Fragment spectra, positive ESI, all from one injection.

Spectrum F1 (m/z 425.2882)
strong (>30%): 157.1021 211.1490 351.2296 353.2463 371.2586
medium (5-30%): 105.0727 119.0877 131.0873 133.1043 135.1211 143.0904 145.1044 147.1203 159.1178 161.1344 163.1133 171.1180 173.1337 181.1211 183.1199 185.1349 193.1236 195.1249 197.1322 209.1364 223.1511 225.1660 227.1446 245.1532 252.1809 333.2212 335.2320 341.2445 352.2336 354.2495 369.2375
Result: [M+H]+ of C24H40O6; a weak lead is 1beta-Hydroxycholic acid, CC(CCC(=O)O)C1CCC2C3C(O)CC4CC(O)CC(O)C4(C)C3CC(O)C12C or something close to it. RT = 252 s

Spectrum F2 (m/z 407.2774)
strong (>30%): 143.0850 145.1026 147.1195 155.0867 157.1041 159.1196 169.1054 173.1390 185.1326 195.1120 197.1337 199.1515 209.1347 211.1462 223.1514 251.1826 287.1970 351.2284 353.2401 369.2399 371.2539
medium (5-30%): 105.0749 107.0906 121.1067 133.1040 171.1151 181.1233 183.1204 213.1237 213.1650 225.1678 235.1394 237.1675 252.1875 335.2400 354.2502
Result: Composition C24H39O5+; not identified further. A better scan would help confirm this. Much of the strong signal is not assigned to this ion. RT = 252 s

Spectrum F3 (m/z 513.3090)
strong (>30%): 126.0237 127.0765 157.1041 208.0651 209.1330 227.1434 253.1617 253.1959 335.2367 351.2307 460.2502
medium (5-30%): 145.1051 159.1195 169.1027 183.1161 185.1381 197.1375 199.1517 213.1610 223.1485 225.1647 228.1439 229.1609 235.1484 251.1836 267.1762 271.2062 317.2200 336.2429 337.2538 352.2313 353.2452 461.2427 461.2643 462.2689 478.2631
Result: Tentative composition C27H46NO6S+. The selected precursor is its M+1 isotope peak. Confidence 0.60. RT = 253 s

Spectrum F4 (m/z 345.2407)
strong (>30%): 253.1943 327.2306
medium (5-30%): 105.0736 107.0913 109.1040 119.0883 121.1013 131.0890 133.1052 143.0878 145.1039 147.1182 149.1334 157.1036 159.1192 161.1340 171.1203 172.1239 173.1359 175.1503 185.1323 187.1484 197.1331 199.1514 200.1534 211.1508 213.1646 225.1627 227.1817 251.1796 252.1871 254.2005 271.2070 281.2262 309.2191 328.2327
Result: Tentative composition C20H34NaO3+. This ion alone may not settle the call. RT = 253 s

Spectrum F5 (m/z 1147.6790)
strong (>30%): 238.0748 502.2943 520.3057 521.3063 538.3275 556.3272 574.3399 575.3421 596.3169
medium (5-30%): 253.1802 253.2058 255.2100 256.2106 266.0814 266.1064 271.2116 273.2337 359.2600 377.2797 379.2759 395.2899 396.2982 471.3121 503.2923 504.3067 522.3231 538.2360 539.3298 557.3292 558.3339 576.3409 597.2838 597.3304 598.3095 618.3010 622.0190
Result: Composition C58H103N2O16S2+; not identified further. Much of the strong signal is not assigned to this ion. RT = 258 s

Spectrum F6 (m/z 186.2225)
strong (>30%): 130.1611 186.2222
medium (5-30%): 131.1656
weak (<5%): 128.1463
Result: Composition C12H28N+; not identified further. RT = 261 s

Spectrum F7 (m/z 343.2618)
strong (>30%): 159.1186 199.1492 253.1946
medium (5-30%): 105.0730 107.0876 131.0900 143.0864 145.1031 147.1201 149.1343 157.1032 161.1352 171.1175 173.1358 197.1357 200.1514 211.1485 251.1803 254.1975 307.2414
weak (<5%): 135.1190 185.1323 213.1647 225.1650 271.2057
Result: Tentative composition C23H35O2+. Likely class: Steroids and steroid derivatives. Confidence 0.70. RT = 262 s.
Annotated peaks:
  307.2414 C23H31+ (loss of 2 H2O)
  271.2057 C19H27O+ (loss of C4H8O)
  253.1946 C19H25+ (loss of C4H10O2)
  225.1650 C17H21+ (loss of C6H14O2)
  213.1647 C16H21+ (loss of C7H14O2)
  211.1485 C16H19+ (loss of C7H16O2)
  199.1492 C15H19+ (loss of C8H16O2)
  185.1323 C14H17+ (loss of C9H18O2)
  171.1175 C13H15+ (loss of C10H20O2)
  143.0864 C11H11+

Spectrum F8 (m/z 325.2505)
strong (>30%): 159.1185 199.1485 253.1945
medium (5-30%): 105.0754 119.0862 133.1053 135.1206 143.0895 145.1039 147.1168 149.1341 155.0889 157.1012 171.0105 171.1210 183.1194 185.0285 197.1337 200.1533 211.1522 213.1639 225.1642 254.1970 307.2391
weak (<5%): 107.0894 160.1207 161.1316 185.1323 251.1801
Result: Small ions: 157.1012 C12H13+, 147.1168 C11H15+, 119.0862 C9H11+. RT = 262 s

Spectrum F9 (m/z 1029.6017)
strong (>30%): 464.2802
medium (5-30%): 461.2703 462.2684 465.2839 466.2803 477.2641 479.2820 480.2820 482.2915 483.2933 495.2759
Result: Tentative composition C54H90KN2O14+. This ion alone may not settle the call. Confidence 0.90. RT = 262 s.
Annotated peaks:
  466.2803 C25H40NO7+
  462.2684 C22H40NO9+

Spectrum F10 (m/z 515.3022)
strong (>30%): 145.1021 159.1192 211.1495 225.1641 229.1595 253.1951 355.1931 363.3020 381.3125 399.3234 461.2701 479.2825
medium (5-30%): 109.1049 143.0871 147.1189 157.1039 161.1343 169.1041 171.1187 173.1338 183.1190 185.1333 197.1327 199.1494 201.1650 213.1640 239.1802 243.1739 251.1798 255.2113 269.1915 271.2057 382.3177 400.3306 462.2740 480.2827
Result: Composition C27H47O7S+; not identified further. Likely class: Steroids and steroid derivatives. Confidence 0.99. RT = 265 s.
Annotated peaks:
  479.2825 C27H43O5S+ (loss of 2 H2O)
  461.2701 C27H41O4S+ (loss of 3 H2O)
  355.1931 C19H31O4S+ (loss of C8H16O3)
  271.2057 C19H27O+
  253.1951 C19H25+
  251.1798 C19H23+
  243.1739 C17H23O+
  225.1641 C17H21+
  213.1640 C16H21+
  197.1327 C15H17+
  185.1333 C14H17+
  183.1190 C11H19S+
  173.1338 C13H17+
  171.1187 C10H19S+
  169.1041 C10H17S+
  161.1343 C9H21S+
  159.1192 C9H19S+
  157.1039 C9H17S+
  147.1189 C8H19S+
  145.1021 C11H13+

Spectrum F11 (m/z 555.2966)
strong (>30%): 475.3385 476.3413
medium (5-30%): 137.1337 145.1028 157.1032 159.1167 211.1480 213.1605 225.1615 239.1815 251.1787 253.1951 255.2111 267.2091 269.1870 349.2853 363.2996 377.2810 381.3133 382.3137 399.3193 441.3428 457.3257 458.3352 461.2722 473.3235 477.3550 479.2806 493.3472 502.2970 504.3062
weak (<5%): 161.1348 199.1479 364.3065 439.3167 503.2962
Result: Likely formula C27H48O8S ([M+Na]+, ion C27H48NaO8S+). Likely class: Steroids and steroid derivatives. Confidence 0.82. RT = 270 s.
Annotated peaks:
  475.3385 C27H48NaO5+ (loss of SO3)
  473.3235 C27H46NaO5+ (loss of H2O3S)
  457.3257 C27H46NaO4+ (loss of H2O4S)
  439.3167 C24H48NaO3S+ (loss of C3O5)
  399.3193 C25H44NaO2+ (loss of C2H4O6S)
  255.2111 C19H27+
  199.1479 C15H19+
  161.1348 C9H21S+
  159.1167 C12H15+
  157.1032 C9H17S+
  145.1028 C8H17S+
  137.1337 C10H17+
Candidates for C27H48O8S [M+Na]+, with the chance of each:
  CC(CCCC(C)(O)COS(=O)(=O)O)C1CCC2C3C(O)CC4CC(O)CCC4(C)C3CC(O)C12C 0.08
  5b-Cyprinol sulfate, CC(CCCC(CO)COS(=O)(=O)O)C1CCC2C3C(O)CC4CC(O)CCC4(C)C3CC(O)C12C 0.05
  CC(COS(=O)(=O)O)C(O)CCC(C)C1CCC2C3C(O)CC4CC(O)CCC4(C)C3CC(O)C12C 0.03
  something else 0.84

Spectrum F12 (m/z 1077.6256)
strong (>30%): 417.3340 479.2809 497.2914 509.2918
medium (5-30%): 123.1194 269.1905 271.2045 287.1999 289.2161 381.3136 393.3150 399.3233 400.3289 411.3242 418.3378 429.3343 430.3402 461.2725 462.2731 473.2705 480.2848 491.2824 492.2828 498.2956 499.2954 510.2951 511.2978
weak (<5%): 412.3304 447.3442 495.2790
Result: Tentative composition C54H97N2O15S2+. This ion alone may not settle the call. Confidence 0.71. RT = 275 s.
Annotated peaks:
  289.2161 C19H29O2+
  287.1999 C19H27O2+
  271.2045 C19H27O+

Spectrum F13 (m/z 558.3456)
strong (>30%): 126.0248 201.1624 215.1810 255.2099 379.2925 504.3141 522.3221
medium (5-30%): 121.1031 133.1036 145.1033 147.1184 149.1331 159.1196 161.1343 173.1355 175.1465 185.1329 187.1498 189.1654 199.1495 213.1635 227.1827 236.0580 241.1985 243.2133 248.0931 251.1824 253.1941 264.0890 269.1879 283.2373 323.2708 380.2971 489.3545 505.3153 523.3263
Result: Likely formula C29H51NO7S ([M+H]+, ion C29H52NO7S+). Likely class: Steroids and steroid derivatives. Confidence 0.93. RT = 280 s.
Annotated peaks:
  522.3221 C29H48NO5S+ (loss of 2 H2O)
  504.3141 C29H46NO4S+ (loss of 3 H2O)
  269.1879 C19H25O+
  264.0890 C10H18NO5S+
  255.2099 C19H27+
  253.1941 C19H25+
  251.1824 C16H27S+
  243.2133 C15H31S+
  241.1985 C15H29S+
  236.0580 C8H14NO5S+
  227.1827 C14H27S+
  213.1635 C16H21+
  201.1624 C15H21+
  189.1654 C11H25S+
  187.1498 C11H23S+
  185.1329 C14H17+
  175.1465 C13H19+
  173.1355 C10H21S+
  161.1343 C9H21S+
  159.1196 C9H19S+
  149.1331 C11H17+
  145.1033 C8H17S+
  133.1036 C7H17S+

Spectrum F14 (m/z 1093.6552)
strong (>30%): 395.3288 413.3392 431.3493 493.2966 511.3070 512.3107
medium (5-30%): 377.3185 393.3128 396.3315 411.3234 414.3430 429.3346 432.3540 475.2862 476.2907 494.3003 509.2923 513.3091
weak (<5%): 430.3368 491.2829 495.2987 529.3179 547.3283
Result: Likely formula C28H50O8S ([2M+H]+, ion C56H101O16S2+). Likely class: Steroids and steroid derivatives. This ion alone may not settle the call. Confidence 0.81. RT = 282 s.
Annotated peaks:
  431.3493 C28H47O3+
  429.3346 C28H45O3+
  413.3392 C28H45O2+
  411.3234 C28H43O2+
  395.3288 C28H43O+
  393.3128 C28H41O+
  377.3185 C28H41+

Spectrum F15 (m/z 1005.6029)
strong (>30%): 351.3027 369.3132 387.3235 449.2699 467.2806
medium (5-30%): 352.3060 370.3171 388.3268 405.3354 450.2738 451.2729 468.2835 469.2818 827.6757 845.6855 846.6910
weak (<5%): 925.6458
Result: Tentative composition C52H93O14S2+. This ion alone may not settle the call. Confidence 0.76. RT = 284 s.
Annotated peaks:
  925.6458 C52H93O11S+ (loss of SO3)
  387.3235 C26H43O2+
  369.3132 C26H41O+
  351.3027 C26H39+

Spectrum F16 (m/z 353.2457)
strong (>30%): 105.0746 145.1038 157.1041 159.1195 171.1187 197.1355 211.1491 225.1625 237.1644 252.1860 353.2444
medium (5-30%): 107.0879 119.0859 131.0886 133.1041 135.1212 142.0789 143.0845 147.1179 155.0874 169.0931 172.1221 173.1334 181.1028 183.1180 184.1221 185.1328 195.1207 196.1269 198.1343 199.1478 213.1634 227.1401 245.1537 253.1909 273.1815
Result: Composition C24H33O2+; not identified further. A better scan would help confirm this. RT = 294 s

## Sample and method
Source given for the study: animalia
Acquired on: maXis
Preparation in this study: Bile extracts, positive mode LC-MS/MS on a Bruker maXis instrument.
Method: positive mode LC-MS/MS, maXis
Material: bile
Dataset: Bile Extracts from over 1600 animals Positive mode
Keywords: Bile Acids, Animals, Bile Salts
